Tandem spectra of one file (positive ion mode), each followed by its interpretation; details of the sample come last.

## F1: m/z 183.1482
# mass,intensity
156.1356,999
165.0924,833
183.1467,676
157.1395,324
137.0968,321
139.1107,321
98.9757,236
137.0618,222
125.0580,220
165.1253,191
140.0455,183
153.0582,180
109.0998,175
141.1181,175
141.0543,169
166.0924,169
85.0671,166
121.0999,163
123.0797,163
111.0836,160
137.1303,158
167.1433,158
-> Low-mass fragments fit 137.0968 C9H13O+. Retention 297 s.

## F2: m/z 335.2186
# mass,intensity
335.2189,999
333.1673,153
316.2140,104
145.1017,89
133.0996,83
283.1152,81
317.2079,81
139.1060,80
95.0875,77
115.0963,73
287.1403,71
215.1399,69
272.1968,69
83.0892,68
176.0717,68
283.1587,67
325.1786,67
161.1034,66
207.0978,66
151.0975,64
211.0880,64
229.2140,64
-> Ion formula probably C18H32NaO4+. A better scan would help confirm this. Retention 297 s.

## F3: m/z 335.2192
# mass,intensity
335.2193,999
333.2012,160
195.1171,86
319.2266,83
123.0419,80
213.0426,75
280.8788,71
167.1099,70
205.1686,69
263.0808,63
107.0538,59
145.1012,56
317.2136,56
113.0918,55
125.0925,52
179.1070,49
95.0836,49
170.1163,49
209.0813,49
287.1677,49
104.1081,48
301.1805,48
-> Ion formula probably C18H32NaO4+. Retention 300 s.

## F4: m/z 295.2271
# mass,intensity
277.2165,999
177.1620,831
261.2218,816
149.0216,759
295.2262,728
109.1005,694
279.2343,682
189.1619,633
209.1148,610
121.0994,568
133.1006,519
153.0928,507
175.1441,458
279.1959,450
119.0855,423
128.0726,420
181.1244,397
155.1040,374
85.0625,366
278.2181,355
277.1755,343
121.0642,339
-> The ion is C18H31O3+. A better scan would help confirm this. Retention 300 s.

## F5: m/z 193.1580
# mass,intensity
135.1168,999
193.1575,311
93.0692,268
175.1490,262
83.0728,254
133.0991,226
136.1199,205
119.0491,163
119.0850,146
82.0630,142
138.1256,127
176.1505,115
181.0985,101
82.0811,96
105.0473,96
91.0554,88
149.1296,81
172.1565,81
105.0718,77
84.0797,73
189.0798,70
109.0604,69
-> The ion is C13H21O+. A better scan would help confirm this. Retention 301 s.
Possible structures for C13H20O [M+H]+ (probability): 0.17 beta-ionone, CC(=O)C=CC1=C(C)CCCC1(C)C | 0.13 Ionone, CC(=O)C=CC1C(C)=CCCC1(C)C | 0.06 gamma-ionone, C=C1CCCC(C)(C)C1C=CC(C)=O | 0.06 CC(=O)CCC1=C(C)C=CCC1(C)C | 0.58 something else
Peak assignments: 93.0692: C7H9+ | 119.0850: C9H11+ loss of C4H10O | 135.1168: C10H15+ loss of C3H6O | 175.1490: C13H19+ loss of H2O | 193.1575: C13H21O+ precursor

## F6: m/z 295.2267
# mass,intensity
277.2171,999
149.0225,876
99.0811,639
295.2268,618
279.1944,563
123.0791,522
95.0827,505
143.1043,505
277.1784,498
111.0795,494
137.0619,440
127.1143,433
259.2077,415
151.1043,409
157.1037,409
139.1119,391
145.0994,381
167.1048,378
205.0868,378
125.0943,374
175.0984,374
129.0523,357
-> The ion is C18H31O3+. Retention 302 s.

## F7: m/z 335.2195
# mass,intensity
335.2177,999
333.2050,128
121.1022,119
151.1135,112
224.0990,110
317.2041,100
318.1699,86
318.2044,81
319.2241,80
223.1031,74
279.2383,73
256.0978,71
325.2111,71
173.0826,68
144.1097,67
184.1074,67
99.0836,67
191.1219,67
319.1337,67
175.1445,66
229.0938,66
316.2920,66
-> Ion formula probably C18H32NaO4+. Retention 302 s.

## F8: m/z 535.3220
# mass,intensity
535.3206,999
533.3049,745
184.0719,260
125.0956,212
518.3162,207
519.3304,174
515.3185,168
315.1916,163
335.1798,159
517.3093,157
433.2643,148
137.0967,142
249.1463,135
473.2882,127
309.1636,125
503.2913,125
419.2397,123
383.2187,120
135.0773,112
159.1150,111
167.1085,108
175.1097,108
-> Neutral losses: H2O to 517.3093. Low-mass fragments fit 137.0967 C9H13O+. Retention 303 s.

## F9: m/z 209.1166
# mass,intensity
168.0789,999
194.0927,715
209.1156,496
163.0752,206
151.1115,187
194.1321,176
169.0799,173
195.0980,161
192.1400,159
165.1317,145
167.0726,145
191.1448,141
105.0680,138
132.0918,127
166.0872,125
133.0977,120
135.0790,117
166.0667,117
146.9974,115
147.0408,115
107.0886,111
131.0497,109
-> Ion formula probably C12H17O3+. Retention 304 s.

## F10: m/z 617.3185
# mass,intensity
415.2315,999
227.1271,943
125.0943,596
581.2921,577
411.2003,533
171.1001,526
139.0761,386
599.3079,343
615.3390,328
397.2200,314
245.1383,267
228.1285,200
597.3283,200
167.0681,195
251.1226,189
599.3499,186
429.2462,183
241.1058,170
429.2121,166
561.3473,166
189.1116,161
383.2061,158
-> Neutral losses: H2O to 599.3079. Low-mass fragments fit 139.0761 C8H11O2+. Retention 305 s.

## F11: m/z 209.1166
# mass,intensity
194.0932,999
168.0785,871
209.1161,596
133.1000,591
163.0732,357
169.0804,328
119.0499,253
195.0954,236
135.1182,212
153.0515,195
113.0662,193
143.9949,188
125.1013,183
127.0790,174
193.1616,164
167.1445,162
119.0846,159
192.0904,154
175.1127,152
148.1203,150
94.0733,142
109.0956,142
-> Ion formula probably C12H17O3+. Retention 306 s.

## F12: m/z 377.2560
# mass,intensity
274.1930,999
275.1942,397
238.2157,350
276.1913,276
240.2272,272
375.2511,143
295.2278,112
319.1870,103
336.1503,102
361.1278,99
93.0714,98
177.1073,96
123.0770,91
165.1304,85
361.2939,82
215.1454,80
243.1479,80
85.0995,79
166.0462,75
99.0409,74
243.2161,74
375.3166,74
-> Not annotated. Retention 307 s.

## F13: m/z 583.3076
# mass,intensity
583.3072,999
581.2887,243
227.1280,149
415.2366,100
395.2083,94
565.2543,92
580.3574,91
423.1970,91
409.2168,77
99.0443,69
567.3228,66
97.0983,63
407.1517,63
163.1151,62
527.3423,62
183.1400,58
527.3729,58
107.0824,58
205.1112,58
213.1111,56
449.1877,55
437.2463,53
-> Neutral losses: C6H10O4 to 437.2463. Retention 307 s.

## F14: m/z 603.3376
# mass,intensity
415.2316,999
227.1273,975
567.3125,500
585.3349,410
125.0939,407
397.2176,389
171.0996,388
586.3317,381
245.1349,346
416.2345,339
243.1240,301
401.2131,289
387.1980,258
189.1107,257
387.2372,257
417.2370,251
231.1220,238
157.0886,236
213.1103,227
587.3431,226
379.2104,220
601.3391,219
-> Ion formula probably C30H51O12+. A better scan would help confirm this. Retention 307 s.

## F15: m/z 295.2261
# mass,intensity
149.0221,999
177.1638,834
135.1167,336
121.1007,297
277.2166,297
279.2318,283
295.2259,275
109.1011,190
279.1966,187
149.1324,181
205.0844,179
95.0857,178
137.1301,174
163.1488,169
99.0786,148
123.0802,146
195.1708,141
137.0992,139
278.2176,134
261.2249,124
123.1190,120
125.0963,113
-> The ion is C18H31O3+. Retention 308 s.
Peak assignments: 95.0857: C7H11+ | 109.1011: C8H13+ | 121.1007: C9H13+ | 123.0802: C8H11O+ | 125.0963: C8H13O+ | 135.1167: C10H15+ | 149.1324: C11H17+ | 163.1488: C12H19+ | 177.1638: C13H21+ | 277.2166: C18H29O2+ loss of H2O | 279.1966: C17H27O3+ loss of CH4 | 295.2259: C18H31O3+ precursor

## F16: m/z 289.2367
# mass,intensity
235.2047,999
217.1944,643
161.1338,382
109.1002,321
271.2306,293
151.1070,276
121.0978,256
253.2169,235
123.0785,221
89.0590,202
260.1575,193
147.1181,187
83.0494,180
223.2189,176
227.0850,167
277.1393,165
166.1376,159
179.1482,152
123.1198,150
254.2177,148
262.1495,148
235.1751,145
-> Ion formula probably C16H33O4+. Some main peaks are unassigned, so the spectrum may be mixed. Retention 308 s.

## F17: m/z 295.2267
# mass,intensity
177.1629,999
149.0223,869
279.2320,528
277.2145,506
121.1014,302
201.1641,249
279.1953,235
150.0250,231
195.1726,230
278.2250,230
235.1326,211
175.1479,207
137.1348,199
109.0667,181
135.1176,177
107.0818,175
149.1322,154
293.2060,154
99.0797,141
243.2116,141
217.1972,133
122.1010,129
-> Ion C18H31O3+, likely [M+H]+ of C18H30O3; structure open. Retention 310 s.

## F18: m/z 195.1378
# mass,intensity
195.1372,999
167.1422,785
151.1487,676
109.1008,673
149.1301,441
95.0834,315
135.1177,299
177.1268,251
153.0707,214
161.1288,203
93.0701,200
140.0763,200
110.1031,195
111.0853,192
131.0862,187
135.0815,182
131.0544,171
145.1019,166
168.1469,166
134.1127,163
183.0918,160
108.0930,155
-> The ion is C12H19O2+. Retention 310 s.

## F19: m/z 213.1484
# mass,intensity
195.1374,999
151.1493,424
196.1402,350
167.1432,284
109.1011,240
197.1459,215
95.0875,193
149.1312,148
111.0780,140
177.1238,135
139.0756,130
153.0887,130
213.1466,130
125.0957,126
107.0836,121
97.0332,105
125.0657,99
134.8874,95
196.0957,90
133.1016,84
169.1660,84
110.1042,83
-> The ion is C12H21O3+. Retention 311 s.

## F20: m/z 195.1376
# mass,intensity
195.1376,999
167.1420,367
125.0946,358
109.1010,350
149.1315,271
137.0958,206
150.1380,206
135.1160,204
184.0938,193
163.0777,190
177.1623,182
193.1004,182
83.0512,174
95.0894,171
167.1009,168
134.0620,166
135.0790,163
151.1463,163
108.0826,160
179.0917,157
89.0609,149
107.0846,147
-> The ion is C12H19O2+. Retention 313 s.

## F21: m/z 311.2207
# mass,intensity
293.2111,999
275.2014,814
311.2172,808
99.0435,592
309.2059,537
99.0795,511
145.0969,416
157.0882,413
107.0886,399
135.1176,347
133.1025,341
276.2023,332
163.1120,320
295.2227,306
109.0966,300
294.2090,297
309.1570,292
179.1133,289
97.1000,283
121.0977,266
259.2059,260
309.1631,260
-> Ranked ion formulas (unconfirmed): C18H31O4+, score 0.76. Under C18H31O4+: main product ions: 293.2111 C18H29O3+, 275.2014 C18H27O2+, 163.1120 C11H15O+, 135.1176 C10H15+, 99.0795 C6H11O+, 99.0435 C5H7O2+. Neutral losses: H2O to 293.2111. Retention 314 s.

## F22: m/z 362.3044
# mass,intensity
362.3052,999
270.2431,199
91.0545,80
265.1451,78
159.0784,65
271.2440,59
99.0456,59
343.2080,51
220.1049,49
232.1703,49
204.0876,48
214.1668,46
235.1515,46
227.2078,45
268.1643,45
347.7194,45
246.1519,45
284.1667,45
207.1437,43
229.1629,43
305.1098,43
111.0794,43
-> Ion formula probably C23H40NO2+. Retention 315 s.

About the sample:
Listed for the study as a whole: Homo sapiens, environmental samples
MS platform: maXis
Preparation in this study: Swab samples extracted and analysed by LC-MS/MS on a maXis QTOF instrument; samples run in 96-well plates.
Material: house floor surface
Study: Amazon skin and environmental samples
